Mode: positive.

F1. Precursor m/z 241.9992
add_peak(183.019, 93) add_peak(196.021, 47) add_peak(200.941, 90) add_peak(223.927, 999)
Likely inorganic or metal-containing ion. This scan alone may not settle the call. Retention 10.1 min. CE 35.

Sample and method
Listed for the study as a whole: Petroselinum crispum, blank sample
Acquired on: LTQ-FT (Thermo Fisher Scientific)
This injection: treatment: cultivation shelf grown; organism: Petroselinum crispum; cultivar: Paramount
Project: LC-MS analysis of parsley
